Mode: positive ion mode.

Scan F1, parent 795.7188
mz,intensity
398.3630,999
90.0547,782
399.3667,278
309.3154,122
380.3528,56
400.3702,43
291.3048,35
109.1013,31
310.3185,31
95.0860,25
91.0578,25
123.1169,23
Best ion formula, uncertain: C48H95N2O6+. Retention 578 s.
Peaks: m/z 398.3630 C24H48NO3+ | m/z 380.3528 C24H46NO2+ | m/z 309.3154 C21H41O+ | m/z 90.0547 C3H8NO2+

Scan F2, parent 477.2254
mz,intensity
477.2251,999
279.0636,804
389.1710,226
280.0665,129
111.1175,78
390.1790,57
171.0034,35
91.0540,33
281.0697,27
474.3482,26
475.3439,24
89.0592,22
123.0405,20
Ion formula C27H34NaO6+; adduct and structure open. Retention 510 s.

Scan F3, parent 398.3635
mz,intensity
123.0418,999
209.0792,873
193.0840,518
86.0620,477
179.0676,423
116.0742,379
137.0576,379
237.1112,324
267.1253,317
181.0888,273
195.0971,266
Ion formula C24H48NO3+; adduct and structure open. A better scan would help confirm this. Much of the strong signal is not assigned to this ion. Retention 561 s.

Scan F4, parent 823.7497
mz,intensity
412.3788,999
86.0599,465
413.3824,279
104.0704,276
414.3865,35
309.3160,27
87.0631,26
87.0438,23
Best ion formula, uncertain: C50H99N2O6+. This ion alone may not settle the call. Retention 577 s.
Peaks: m/z 412.3788 C25H50NO3+ | m/z 104.0704 C4H10NO2+ | m/z 86.0599 C4H8NO+

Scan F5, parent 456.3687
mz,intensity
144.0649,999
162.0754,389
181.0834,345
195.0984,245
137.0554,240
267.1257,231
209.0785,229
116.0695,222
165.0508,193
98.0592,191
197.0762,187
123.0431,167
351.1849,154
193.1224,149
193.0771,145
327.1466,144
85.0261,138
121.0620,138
Ion C26H50NO5+, likely [M+H]+ of C26H49NO5; structure open. Much of the strong signal is not assigned to this ion. Retention 535 s.

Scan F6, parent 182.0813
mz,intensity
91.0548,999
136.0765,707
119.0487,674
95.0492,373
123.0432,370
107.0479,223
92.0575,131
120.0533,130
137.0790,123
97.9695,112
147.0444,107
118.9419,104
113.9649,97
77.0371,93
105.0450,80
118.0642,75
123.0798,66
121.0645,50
[M+H]+ of C9H11NO3, probably Tyrosine, NC(Cc1ccc(O)cc1)C(=O)O. Retention 29 s.
Peaks: m/z 147.0444 C9H7O2+ loss of H2O + NH3 | m/z 136.0765 C8H10NO+ tyrosine immonium | m/z 123.0798 C8H11O+ loss of CHNO2 | m/z 121.0645 C8H9O+ loss of CH3NO2 | m/z 119.0487 C8H7O+ loss of CH5NO2 | m/z 118.0642 C8H8N+ loss of CH2O2 + H2O | m/z 95.0492 C6H7O+ from *c1ccc(O)cc1 | m/z 91.0548 C7H7+ benzyl/tropylium
Possible structures for C9H11NO3 [M+H]+ (probability): Tyrosine, NC(Cc1ccc(O)cc1)C(=O)O (0.89) | other (0.11)

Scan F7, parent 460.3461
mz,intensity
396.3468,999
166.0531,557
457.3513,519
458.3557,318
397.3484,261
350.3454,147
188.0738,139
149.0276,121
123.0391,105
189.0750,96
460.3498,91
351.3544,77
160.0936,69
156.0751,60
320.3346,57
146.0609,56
Best ion formula, uncertain: C25H50NO4S+. This ion alone may not settle the call. Retention 528 s.
Peaks: m/z 460.3498 C25H50NO4S+ precursor | m/z 396.3468 C24H46NO3+ loss of CH4OS | m/z 188.0738 C8H14NO2S+ | m/z 166.0531 C5H12NO3S+

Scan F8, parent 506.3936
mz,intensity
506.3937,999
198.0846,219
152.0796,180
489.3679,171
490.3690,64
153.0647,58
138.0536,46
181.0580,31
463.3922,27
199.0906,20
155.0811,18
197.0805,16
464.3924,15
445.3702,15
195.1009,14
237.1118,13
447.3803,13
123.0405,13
Ion C27H53N3NaO4+, likely [M+Na]+ of C27H53N3O4; structure open. Retention 535 s.
Peaks: m/z 506.3937 C27H53N3NaO4+ precursor | m/z 237.1118 C13H17O4+ | m/z 198.0846 C6H13N3NaO3+ | m/z 197.0805 C10H13O4+ | m/z 195.1009 C11H15O3+ | m/z 181.0580 C6H10N2NaO3+ | m/z 155.0811 C7H11N2O2+ | m/z 153.0647 C7H9N2O2+ | m/z 152.0796 C5H11N3NaO+
Possible structures for C27H53N3O4 [M+Na]+ (probability): Citrulline-C21:0, CCCCCCCCCCCCCCCCCCCCC(=O)NC(CCCNC(N)=O)C(=O)O (in silico) (0.19) | other (0.81)

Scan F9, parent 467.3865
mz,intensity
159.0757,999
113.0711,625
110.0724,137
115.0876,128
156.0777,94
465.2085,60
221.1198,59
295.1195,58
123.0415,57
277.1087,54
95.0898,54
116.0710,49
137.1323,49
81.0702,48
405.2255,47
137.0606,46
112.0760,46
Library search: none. Tentative formulas, best first: C27H51N2O4+ (score 0.20, explains 64%). Low-mass fragments fit 159.0757 C6H11N2O3+, 113.0711 C5H9N2O+. Retention 535 s.

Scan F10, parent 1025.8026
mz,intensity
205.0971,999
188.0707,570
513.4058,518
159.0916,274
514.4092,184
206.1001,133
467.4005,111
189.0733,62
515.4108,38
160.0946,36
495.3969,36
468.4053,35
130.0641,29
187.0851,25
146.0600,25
Ion C64H105N4O6+, likely [2M+H]+ of C32H52N2O3; structure open. This ion alone may not settle the call. Retention 588 s.
Peaks: m/z 513.4058 C32H53N2O3+ | m/z 467.4005 C31H51N2O+ | m/z 205.0971 C11H13N2O2+ | m/z 188.0707 C11H10NO2+ | m/z 159.0916 C10H11N2+

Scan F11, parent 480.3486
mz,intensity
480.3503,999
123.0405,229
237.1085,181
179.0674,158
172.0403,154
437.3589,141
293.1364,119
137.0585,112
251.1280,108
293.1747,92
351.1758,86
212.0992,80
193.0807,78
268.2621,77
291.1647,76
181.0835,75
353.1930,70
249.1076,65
Ion formula C26H51NNaO3S+; adduct and structure open. This ion alone may not settle the call. Retention 591 s.

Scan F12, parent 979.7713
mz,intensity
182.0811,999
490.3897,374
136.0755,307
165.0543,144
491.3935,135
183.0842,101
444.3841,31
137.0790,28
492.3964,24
Ion C60H103N2O8+, likely [2M+H]+ of C30H51NO4; structure open. This ion alone may not settle the call. Retention 562 s.
Peaks: m/z 490.3897 C30H52NO4+ | m/z 182.0811 C9H12NO3+ | m/z 165.0543 C9H9O3+ | m/z 136.0755 C8H10NO+

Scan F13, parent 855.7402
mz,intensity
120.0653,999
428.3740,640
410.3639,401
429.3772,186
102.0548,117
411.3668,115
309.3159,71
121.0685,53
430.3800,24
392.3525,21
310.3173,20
Best ion formula, uncertain: C50H99N2O8+. This ion alone may not settle the call. Retention 557 s.
Peaks: m/z 428.3740 C25H50NO4+ | m/z 410.3639 C28H46N2+• | m/z 309.3159 C21H41O+ | m/z 120.0653 C4H10NO3+ | m/z 102.0548 C4H8NO2+

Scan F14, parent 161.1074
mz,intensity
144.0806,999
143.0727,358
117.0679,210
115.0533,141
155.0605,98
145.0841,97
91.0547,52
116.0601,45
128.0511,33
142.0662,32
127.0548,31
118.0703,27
[M+H]+ of C10H12N2, probably Tryptamine, NCCc1c[nH]c2ccccc12. Retention 129 s.
Peaks: m/z 144.0806 C10H10N+ loss of NH3 | m/z 143.0727 C10H9N+• | m/z 115.0533 C9H7+ loss of CH6N2 | m/z 91.0547 C7H7+ loss of C3H6N2
Possible structures for C10H12N2 [M+H]+ (probability): Tryptamine, NCCc1c[nH]c2ccccc12 (0.83) | other (0.17)

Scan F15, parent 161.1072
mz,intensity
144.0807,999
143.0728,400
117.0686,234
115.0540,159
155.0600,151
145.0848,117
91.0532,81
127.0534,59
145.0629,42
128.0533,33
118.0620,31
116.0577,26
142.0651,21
[M+H]+ of C10H12N2, probably Tryptamine, NCCc1c[nH]c2ccccc12. Likely class: Indoles and derivatives. Retention 131 s.
Peaks: m/z 144.0807 C10H10N+ loss of NH3 | m/z 143.0728 C10H9N+• | m/z 115.0540 C9H7+ loss of CH6N2 | m/z 91.0532 C7H7+ loss of C3H6N2
Possible structures for C10H12N2 [M+H]+ (probability): Tryptamine, NCCc1c[nH]c2ccccc12 (0.83) | other (0.17)

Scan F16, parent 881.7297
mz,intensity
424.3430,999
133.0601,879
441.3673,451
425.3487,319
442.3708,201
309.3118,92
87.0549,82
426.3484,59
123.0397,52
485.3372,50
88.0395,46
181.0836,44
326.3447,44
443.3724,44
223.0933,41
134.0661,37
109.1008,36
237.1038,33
Ion C50H97N4O8+, likely [2M+H]+ of C25H48N2O4; structure open. This ion alone may not settle the call. Retention 545 s.
Peaks: m/z 441.3673 C25H49N2O4+ | m/z 424.3430 C25H46NO4+ | m/z 133.0601 C4H9N2O3+ | m/z 88.0395 C3H6NO2+ | m/z 87.0549 C3H7N2O+

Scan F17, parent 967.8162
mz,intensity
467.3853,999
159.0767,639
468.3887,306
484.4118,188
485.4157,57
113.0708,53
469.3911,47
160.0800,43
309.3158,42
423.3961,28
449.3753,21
Ion C54H107N6O8+, likely [2M+H]+ of C27H53N3O4; structure open. This ion alone may not settle the call. Retention 537 s.
Peaks: m/z 309.3158 C21H41O+ | m/z 159.0767 C6H11N2O3+ | m/z 113.0708 C5H9N2O+

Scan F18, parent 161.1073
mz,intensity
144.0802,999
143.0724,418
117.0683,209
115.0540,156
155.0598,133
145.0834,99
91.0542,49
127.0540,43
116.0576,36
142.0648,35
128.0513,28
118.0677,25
[M+H]+ of C10H12N2, probably Tryptamine, NCCc1c[nH]c2ccccc12. Retention 136 s.
Peaks: m/z 144.0802 C10H10N+ loss of NH3 | m/z 143.0724 C10H9N+• | m/z 115.0540 C9H7+ loss of CH6N2 | m/z 91.0542 C7H7+ loss of C3H6N2
Possible structures for C10H12N2 [M+H]+ (probability): Tryptamine, NCCc1c[nH]c2ccccc12 (0.83) | other (0.17)

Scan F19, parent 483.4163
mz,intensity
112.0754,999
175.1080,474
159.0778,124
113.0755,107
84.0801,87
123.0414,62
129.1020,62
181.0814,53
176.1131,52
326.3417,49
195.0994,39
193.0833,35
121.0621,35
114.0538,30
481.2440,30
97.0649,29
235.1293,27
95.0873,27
Tentatively 2,4-bis(dodecanoylamino)butanoic acid, CCCCCCCCCCCC(=O)NCCC(NC(=O)CCCCCCCCCCC)C(=O)O or a related isomer (C28H54N2O4, [M+H]+). Likely class: Carboxylic acids and derivatives. Retention 554 s.
Peaks: m/z 326.3417 C21H44NO+ | m/z 175.1080 C7H15N2O3+ | m/z 129.1020 C6H13N2O+ | m/z 112.0754 C6H10NO+ | m/z 84.0801 C5H10N+

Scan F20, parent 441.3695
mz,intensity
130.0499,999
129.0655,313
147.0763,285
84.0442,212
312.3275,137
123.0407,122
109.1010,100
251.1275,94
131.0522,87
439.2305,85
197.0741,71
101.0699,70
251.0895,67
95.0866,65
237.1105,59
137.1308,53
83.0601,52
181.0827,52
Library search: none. No formula scored well. Low-mass fragments fit 147.0763 C5H11N2O3+, 130.0499 C5H8NO3+, 129.0655 C5H9N2O2+, 109.1010 C8H13+, 84.0442 C4H6NO+, 83.0601 C4H7N2+. Retention 522 s.

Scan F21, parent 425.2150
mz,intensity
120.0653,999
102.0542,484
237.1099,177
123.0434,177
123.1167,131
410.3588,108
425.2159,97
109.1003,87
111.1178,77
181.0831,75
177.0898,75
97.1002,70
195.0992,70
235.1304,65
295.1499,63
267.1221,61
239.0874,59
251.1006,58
Best ion formula, uncertain: C20H34NaO8+. The call may need more than this one scan. Much of the strong signal is not assigned to this ion. Retention 568 s.

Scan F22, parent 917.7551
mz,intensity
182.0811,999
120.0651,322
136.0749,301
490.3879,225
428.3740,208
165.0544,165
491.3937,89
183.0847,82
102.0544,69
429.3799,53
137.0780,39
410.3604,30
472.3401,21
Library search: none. No formula scored well. Low-mass fragments fit 120.0651 C4H10NO3+, 102.0544 C4H8NO2+. Retention 566 s.

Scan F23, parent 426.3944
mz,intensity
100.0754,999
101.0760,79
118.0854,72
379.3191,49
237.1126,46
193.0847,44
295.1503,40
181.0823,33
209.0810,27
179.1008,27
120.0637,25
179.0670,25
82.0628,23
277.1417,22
Ion C26H52NO3+, likely [M+H]+ of C26H51NO3; structure open. Retention 581 s.
Peaks: m/z 118.0854 C5H12NO2+ | m/z 100.0754 C5H10NO+

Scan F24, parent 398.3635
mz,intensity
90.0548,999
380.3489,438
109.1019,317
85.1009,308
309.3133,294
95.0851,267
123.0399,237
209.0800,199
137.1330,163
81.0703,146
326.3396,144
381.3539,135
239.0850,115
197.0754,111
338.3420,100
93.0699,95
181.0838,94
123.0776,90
Ion C24H48NO3+, likely [M+H]+ of C24H47NO3; structure open. Retention 572 s.
Peaks: m/z 338.3420 C22H44NO+ loss of C2H4O2 | m/z 137.1330 C10H17+ | m/z 109.1019 C8H13+ | m/z 95.0851 C7H11+ | m/z 93.0699 C7H9+ | m/z 90.0548 C3H8NO2+ | m/z 85.1009 C6H13+ | m/z 81.0703 C6H9+

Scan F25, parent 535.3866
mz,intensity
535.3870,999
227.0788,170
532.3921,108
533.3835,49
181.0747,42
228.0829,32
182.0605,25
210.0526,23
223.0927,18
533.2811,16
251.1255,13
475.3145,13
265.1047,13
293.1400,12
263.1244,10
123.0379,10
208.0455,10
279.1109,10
Ion formula C32H52N2NaO3+; adduct and structure open. This ion alone may not settle the call. Retention 586 s.

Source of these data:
Acquired on: maXis
Run type: standard
Material: synthetic N-acyl amide mixture from C21:0 fatty acid
Method: LC-MS/MS positive mode, maXis Q-ToF
Dataset: Synthetic mixtures of acyl amides
MassIVE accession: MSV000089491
